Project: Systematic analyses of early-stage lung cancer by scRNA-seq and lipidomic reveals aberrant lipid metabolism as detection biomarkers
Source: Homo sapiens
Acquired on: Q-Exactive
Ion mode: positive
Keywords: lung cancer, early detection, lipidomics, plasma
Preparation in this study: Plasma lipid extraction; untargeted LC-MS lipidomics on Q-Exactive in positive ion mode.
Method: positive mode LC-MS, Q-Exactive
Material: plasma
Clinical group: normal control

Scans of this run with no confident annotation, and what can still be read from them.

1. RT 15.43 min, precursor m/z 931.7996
m/z 67.0551 (I=35) = C5H7+
m/z 69.0707 (I=36) = C5H9+
m/z 81.0706 (I=58) = C6H9+
m/z 83.0862 (I=38) = C6H11+
m/z 88.1127 (I=100) = C5H14N+
m/z 95.0861 (I=57) = C7H11+
m/z 577.5195 (I=36)
m/z 578.5227 (I=30)
m/z 657.5057 (I=43)
m/z 658.5063 (I=32)
Annotation?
Tentative composition C57H107N2O7+. This ion alone may not settle the call. (p = 0.72)

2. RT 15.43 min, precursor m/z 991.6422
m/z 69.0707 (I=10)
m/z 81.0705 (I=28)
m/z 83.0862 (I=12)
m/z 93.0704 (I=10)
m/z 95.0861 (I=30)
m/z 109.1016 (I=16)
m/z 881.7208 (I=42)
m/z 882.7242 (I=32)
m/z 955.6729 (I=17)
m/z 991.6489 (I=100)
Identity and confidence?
Losses from the precursor: HCl to 955.6729. By mass alone: 109.1016 C8H13+, 95.0861 C7H11+, 93.0704 C7H9+, 83.0862 C6H11+, 81.0705 C6H9+, 69.0707 C5H9+.

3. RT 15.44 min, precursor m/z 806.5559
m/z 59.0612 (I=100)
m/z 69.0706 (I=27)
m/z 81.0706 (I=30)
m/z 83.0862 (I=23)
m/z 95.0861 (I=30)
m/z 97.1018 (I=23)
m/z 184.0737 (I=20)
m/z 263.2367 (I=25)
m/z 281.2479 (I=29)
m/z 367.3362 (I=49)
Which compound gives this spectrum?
By mass alone: 97.1018 C7H13+, 95.0861 C7H11+, 83.0862 C6H11+, 81.0706 C6H9+, 69.0706 C5H9+, 59.0612 C2H7N2+.

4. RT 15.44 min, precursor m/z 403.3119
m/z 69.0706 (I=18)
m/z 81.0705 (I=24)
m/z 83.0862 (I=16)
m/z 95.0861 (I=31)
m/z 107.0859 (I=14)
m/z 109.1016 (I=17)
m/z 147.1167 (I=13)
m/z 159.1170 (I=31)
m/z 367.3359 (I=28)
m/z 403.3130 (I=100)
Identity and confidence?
Losses from the precursor: HCl to 367.3359. By mass alone: 109.1016 C8H13+, 107.0859 C8H11+, 95.0861 C7H11+, 83.0862 C6H11+, 81.0705 C6H9+, 69.0706 C5H9+.

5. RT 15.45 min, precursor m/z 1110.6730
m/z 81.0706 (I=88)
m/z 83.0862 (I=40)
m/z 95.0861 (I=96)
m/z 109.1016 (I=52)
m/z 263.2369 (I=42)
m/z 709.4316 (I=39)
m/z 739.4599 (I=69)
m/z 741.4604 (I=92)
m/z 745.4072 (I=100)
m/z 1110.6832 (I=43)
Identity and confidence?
By mass alone: 109.1016 C8H13+, 95.0861 C7H11+, 83.0862 C6H11+, 81.0706 C6H9+.

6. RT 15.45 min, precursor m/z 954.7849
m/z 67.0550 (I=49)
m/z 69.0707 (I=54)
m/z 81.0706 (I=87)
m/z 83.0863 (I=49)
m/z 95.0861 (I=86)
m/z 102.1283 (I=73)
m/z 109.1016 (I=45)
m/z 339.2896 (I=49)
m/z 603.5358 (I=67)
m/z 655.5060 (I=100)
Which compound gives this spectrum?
By mass alone: 109.1016 C8H13+, 102.1283 C6H16N+, 95.0861 C7H11+, 83.0863 C6H11+, 81.0706 C6H9+, 69.0707 C5H9+, 67.0550 C5H7+.

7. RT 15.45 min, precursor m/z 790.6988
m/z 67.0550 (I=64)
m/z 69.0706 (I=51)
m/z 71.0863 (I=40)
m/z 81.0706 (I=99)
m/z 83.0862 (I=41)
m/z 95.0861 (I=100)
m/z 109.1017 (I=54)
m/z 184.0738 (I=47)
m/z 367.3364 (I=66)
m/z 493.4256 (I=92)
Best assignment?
By mass alone: 109.1017 C8H13+, 95.0861 C7H11+, 83.0862 C6H11+, 81.0706 C6H9+, 71.0863 C5H11+, 69.0706 C5H9+, 67.0550 C5H7+.

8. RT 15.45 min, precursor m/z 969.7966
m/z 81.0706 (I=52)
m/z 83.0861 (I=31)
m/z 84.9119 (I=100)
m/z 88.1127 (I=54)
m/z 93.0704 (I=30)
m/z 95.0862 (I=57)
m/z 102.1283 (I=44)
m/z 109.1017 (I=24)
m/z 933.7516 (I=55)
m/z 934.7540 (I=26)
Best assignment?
By mass alone: 109.1017 C8H13+, 102.1283 C6H16N+, 95.0862 C7H11+, 93.0704 C7H9+, 88.1127 C5H14N+, 83.0861 C6H11+, 81.0706 C6H9+.

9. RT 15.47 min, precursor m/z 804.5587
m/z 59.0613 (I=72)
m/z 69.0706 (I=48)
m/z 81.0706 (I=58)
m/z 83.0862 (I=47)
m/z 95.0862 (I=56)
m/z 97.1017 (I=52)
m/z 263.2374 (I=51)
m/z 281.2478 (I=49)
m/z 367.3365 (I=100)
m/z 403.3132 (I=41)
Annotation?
By mass alone: 97.1017 C7H13+, 95.0862 C7H11+, 83.0862 C6H11+, 81.0706 C6H9+, 69.0706 C5H9+, 59.0613 C2H7N2+.

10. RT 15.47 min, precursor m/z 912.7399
m/z 67.0550 (I=66) = C5H7+
m/z 69.0706 (I=45) = C5H9+
m/z 81.0706 (I=100) = C6H9+
m/z 83.0862 (I=37) = C6H11+
m/z 95.0861 (I=97) = C7H11+
m/z 109.1016 (I=50) = C8H13+
m/z 547.4731 (I=49) = C35H63O4+
m/z 615.4762 (I=51) = C35H68O6P+
m/z 639.4759 (I=37) = C37H68O6P+
m/z 667.5078 (I=41) = C39H72O6P+
What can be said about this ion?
Tentative composition C53H103NO8P+. The call may need more than this one scan. (p = 0.51)

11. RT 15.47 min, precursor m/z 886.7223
m/z 67.0550 (I=33) = C5H7+
m/z 71.0863 (I=29) = C5H11+
m/z 81.0706 (I=51) = C6H9+
m/z 83.0862 (I=24) = C6H11+
m/z 88.1127 (I=100) = C5H14N+
m/z 95.0862 (I=54) = C7H11+
m/z 109.1017 (I=29) = C8H13+
m/z 523.4729 (I=40) = C33H63O4+
m/z 613.4600 (I=29) = C37H66KO4+
m/z 641.4913 (I=27) = C39H70KO4+
Best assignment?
Tentative composition C53H101KNO6+. This ion alone may not settle the call. (p = 0.55)

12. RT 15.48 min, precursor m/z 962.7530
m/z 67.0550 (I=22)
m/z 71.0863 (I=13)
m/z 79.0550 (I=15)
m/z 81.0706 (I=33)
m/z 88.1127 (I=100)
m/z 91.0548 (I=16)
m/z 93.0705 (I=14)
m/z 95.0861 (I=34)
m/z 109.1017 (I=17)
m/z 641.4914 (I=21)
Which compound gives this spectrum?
By mass alone: 109.1017 C8H13+, 95.0861 C7H11+, 93.0705 C7H9+, 91.0548 C7H7+, 88.1127 C5H14N+, 81.0706 C6H9+, 79.0550 C6H7+, 71.0863 C5H11+, 67.0550 C5H7+. Possible markers: 91.0548 (benzyl or tropylium).

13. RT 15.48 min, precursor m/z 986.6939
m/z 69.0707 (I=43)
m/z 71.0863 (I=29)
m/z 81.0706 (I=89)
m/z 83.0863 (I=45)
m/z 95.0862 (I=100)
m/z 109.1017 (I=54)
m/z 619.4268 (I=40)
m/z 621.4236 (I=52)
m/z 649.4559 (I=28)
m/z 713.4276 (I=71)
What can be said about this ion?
By mass alone: 109.1017 C8H13+, 95.0862 C7H11+, 83.0863 C6H11+, 81.0706 C6H9+, 71.0863 C5H11+, 69.0707 C5H9+.

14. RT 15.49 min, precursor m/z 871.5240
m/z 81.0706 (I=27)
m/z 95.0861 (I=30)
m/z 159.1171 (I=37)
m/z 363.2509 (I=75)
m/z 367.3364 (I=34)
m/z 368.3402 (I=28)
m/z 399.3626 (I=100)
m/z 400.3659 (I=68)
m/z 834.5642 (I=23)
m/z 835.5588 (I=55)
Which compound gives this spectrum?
By mass alone: 95.0861 C7H11+, 81.0706 C6H9+.

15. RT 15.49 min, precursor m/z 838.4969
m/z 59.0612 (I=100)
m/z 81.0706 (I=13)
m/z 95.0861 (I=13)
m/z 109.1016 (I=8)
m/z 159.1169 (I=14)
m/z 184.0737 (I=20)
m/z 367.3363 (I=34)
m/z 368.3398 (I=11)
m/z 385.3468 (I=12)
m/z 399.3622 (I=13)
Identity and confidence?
By mass alone: 109.1016 C8H13+, 95.0861 C7H11+, 81.0706 C6H9+, 59.0612 C2H7N2+.
